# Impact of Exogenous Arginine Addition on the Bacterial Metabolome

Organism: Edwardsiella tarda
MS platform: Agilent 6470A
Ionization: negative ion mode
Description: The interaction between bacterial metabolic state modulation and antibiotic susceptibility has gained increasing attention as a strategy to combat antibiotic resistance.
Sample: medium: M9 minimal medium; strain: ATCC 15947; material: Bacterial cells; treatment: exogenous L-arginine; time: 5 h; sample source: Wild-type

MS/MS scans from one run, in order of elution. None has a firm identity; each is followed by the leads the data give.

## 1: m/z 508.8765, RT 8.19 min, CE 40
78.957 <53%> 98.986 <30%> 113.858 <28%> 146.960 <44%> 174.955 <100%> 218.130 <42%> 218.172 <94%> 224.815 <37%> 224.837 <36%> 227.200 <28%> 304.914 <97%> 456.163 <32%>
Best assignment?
Reads as inorganic or metal-containing ion. Estimated probability 0.65. The spectrum may be mixed.

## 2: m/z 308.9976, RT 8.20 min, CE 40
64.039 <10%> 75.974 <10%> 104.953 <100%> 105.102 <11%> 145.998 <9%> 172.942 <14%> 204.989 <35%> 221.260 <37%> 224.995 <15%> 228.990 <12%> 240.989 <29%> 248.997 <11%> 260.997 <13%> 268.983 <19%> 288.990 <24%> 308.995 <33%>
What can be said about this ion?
Tentative composition C12H3F6O3-. Much of the strong signal is not assigned to this ion. The spectrum may be mixed.

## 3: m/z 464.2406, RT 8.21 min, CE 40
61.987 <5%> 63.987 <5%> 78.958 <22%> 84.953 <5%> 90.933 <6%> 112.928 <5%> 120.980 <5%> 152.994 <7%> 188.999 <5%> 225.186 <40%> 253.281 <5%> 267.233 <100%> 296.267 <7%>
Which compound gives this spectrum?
[M-H]- of C21H40NO8P; a weak lead is CCCCC=CCCCCCCCC(=O)OCC(O)COP(=O)(O)OCCNC(C)=O or something close to it. Likely class: Glycerophospholipids. Estimated probability 0.50. The spectrum may be mixed.
Structure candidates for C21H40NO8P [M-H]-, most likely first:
CCCCC=CCCCCCCCC(=O)OCC(O)COP(=O)(O)OCCNC(C)=O, p=0.21
CCCCC=CCCCCCCCC(=O)NCCOP(=O)(O)OCC(O)COC(C)=O, p=0.03
something else, p=0.76
Peak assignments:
267.233 C17H31O2-
225.186 C14H25O2-
152.994 C3H6O5P-
78.958 O3P-

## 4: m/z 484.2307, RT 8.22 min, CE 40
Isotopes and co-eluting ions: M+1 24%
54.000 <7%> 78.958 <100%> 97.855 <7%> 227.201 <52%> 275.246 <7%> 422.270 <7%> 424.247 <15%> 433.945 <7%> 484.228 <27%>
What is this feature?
Formula candidates: C20H39NO10P- (score 0.63, explains 69%). Top candidate: [M-H]- of C20H40NO10P. Under C20H39NO10P-: peaks explained: 227.201 C14H27O2-, 78.958 O3P-.

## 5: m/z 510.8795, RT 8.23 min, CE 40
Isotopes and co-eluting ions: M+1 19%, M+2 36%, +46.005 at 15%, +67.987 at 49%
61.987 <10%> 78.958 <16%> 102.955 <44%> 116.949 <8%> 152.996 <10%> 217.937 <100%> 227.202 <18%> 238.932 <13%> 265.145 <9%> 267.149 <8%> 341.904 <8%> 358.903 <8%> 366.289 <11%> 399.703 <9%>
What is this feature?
Reads as inorganic or metal-containing ion. Estimated probability 0.65.

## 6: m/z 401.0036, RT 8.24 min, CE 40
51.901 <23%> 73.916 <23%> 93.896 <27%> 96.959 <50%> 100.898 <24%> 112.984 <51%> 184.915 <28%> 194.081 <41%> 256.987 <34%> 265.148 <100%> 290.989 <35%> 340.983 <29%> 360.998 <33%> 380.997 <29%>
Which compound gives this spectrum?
Unknown. The spectrum may be mixed.

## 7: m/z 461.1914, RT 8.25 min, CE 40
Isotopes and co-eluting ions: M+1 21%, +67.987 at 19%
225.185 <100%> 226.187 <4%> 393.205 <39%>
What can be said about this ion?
Likely formula C18H35O7P ([M-H+HCOONa]-, ion C19H35NaO9P-). This ion alone may not settle the call. Estimated probability 0.76.
Peak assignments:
393.205 C18H34O7P- (CHNaO2 lost)
225.185 C14H25O2-

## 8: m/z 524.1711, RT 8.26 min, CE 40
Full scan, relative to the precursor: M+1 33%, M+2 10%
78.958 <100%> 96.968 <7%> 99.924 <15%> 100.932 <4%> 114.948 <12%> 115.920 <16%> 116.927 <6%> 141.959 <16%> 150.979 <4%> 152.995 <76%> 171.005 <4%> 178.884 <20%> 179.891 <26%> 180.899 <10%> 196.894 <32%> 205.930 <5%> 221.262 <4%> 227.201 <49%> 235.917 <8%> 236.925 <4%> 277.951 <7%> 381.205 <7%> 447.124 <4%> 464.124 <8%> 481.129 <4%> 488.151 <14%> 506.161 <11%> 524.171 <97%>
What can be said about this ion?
Mass differences fit H2O to 506.161, 2 H2O to 488.151.

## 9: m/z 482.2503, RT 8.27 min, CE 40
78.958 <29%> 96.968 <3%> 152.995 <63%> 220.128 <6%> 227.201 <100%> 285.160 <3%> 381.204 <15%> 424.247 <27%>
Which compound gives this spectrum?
Tentative composition C21H41NO9P-. Estimated probability 0.79. The spectrum may be mixed.
Peak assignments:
424.247 C19H39NO7P- (C2H2O2 lost)
381.204 C17H34O7P-
227.201 C14H27O2-
152.995 C3H6O5P-
78.958 O3P-

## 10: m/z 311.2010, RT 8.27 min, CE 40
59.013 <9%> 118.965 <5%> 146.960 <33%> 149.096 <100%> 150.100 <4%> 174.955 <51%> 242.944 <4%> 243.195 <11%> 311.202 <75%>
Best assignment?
Tentative composition C21H27O2-. Estimated probability 0.56. The spectrum may be mixed.
Structure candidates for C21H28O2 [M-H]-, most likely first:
4-tert-butyl-2-[(5-tert-butyl-2-hydroxyphenyl)methyl]phenol, CC(C)(C)c1ccc(O)c(Cc2cc(C(C)(C)C)ccc2O)c1, p=0.16
2-[(3,5-diethyl-2-hydroxyphenyl)methyl]-4,6-diethylphenol, CCc1cc(CC)c(O)c(Cc2cc(CC)cc(CC)c2O)c1, p=0.08
2-tert-butyl-6-[(3-tert-butyl-2-hydroxyphenyl)methyl]phenol, CC(C)(C)c1cccc(Cc2cccc(C(C)(C)C)c2O)c1O, p=0.05
Cc1cc(O)c(C(C)C)cc1Cc1cc(C(C)C)c(O)cc1C, p=0.04
something else, p=0.67
Peak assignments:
311.202 C21H27O2- (precursor)
149.096 C10H13O-
59.013 C2H3O2-

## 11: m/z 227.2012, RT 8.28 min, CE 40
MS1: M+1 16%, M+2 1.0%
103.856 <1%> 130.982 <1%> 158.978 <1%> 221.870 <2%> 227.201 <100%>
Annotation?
Tentative composition C14H27O2-.

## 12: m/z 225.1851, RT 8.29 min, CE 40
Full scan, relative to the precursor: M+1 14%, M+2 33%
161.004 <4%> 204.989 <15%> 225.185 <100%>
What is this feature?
Tentative composition C14H25O2-. A better scan would help confirm this.

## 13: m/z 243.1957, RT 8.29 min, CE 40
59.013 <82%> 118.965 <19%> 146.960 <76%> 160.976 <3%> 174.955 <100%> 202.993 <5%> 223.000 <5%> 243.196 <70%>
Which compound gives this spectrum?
Reads as inorganic or metal-containing ion. Estimated probability 0.80. The spectrum may be mixed.

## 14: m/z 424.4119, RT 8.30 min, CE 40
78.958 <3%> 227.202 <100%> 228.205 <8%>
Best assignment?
Formula candidates: C27H54NO2- (score 0.48, explains 55%). The spectrum may be mixed.

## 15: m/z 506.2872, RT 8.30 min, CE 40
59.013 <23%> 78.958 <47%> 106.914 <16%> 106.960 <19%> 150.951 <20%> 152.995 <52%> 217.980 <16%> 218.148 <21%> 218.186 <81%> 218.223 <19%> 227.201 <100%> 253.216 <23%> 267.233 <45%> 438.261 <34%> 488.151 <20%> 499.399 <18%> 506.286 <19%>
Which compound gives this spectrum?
Tentative composition C24H45NO8P-. This ion alone may not settle the call. Estimated probability 0.71.
Peak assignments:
506.286 C24H45NO8P- (precursor)
438.261 C20H41NO7P- (C4H4O lost)
267.233 C17H31O2-
253.216 C16H29O2-
227.201 C14H27O2-
152.995 C3H6O5P-
78.958 O3P-
59.013 C2H3O2-

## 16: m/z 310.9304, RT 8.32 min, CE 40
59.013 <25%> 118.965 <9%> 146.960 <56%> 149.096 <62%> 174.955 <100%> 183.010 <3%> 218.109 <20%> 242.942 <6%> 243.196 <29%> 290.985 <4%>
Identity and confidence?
Reads as inorganic or metal-containing ion. A better scan would help confirm this. Estimated probability 0.78. The spectrum may be mixed.

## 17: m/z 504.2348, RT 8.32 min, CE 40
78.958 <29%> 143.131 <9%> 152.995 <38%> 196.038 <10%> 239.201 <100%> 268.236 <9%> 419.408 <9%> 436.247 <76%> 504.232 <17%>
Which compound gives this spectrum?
Probably LPE 15:1, C20H40NO7P, as [M-H+HCOONa]-. This ion alone may not settle the call. Estimated probability 0.74.
Peak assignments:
504.232 C21H40NNaO9P- (precursor)
436.247 C20H39NO7P- (CHNaO2 lost)
239.201 C15H27O2-
78.958 O3P-

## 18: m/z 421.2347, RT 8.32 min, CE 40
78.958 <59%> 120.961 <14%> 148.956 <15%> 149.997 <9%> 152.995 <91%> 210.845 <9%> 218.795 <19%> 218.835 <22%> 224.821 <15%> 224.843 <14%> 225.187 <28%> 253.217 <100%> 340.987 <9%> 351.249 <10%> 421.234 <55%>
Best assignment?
Likely formula C20H39O7P ([M-H]-, ion C20H38O7P-). A better scan would help confirm this. Estimated probability 0.90. The spectrum may be mixed.
Structure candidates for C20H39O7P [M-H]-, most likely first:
CCCCCCC=CCCCCCCCC(=O)OCC(O)COP(=O)(O)OC (in silico), p=0.16
CCCCCCC=CCCCCCCCC(=O)OC(CO)COP(=O)(O)OC (in silico), p=0.03
something else, p=0.81
Peak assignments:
421.234 C20H38O7P- (precursor)
253.217 C16H29O2-
225.187 C14H25O2-
152.995 C3H6O5P-
78.958 O3P-

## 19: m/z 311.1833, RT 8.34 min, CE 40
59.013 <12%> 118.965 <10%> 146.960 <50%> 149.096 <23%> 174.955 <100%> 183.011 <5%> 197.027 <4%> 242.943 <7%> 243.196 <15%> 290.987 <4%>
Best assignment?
Tentative composition C15H28NaO5-. This ion alone may not settle the call. Much of the strong signal is not assigned to this ion. The spectrum may be mixed.
